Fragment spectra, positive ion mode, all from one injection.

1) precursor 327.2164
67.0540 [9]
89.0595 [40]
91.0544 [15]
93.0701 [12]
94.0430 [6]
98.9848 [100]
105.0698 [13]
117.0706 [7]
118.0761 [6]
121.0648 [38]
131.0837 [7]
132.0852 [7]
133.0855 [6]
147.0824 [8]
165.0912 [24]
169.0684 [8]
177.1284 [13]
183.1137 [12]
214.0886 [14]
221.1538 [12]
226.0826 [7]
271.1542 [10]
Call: By mass alone: 117.0706 C9H9+, 105.0698 C8H9+, 93.0701 C7H9+, 91.0544 C7H7+, 89.0595 C4H9O2+, 67.0540 C5H7+. Commonly read as 91.0544 (benzyl or tropylium), 89.0595 (polyethylene glycol unit), though other structures fit. RT = 9.3 min

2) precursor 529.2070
67.0543 [9] [C5H7+]
95.0494 [69] [C6H7O+]
96.0530 [4]
179.0348 [8] [C9H7O4+]
181.0500 [20] [C9H9O4+]
191.0710 [3]
193.0503 [3]
197.0450 [3]
207.0657 [3]
217.0865 [5] [C13H13O3+]
219.0657 [8] [C12H11O4+]
233.1176 [3]
245.0814 [9] [C14H13O4+]
249.1125 [100] [C14H17O4+]
250.1158 [11]
251.1280 [10] [C14H19O4+]
263.0917 [8] [C14H15O5+]
265.1075 [5] [C14H17O5+]
281.1025 [22] [C14H17O6+]
511.1976 [3]
513.2134 [3]
529.2077 [4] [precursor]
Call: C28H33O10+; most likely C28H32O10 as [M+H]+. No structure assigned. Likely class: Organooxygen compounds. Estimated probability 0.80. RT = 9.3 min

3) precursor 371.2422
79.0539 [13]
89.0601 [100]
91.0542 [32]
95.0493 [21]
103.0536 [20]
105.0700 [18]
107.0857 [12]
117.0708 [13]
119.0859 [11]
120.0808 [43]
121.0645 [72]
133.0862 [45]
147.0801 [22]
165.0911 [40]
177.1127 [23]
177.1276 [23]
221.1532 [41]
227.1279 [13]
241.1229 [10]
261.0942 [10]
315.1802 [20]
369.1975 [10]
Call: Candidate ion formulas, none certain: C20H35O6+ (91% of fragment height). If right, neutral C20H34O6, [M+H]+. Under C20H35O6+: fragment formulas: 315.1802 C16H27O6+, 227.1279 C12H19O4+, 221.1532 C14H21O2+, 177.1276 C12H17O+, 177.1127 C8H17O4+, 165.0911 C10H13O2+, 147.0801 C10H11O+, 133.0862 C6H13O3+, 121.0645 C8H9O+, 119.0859 C9H11+, 117.0708 C9H9+, 107.0857 C8H11+, 105.0700 C8H9+, 103.0536 C8H7+, 95.0493 C6H7O+, 91.0542 C7H7+, 89.0601 C4H9O2+, 79.0539 C6H7+. Precursor loses C4H8 to 315.1802. RT = 9.4 min

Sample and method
Species: Penicillium chrysogenum
Instrument: impact II
Preparation in this study: Fungal extracts analyzed on a Bruker Impact II QTOF mass spectrometer.
Material: fungal extract
Title: Set of Amazonian fungal strains part 3
Accession: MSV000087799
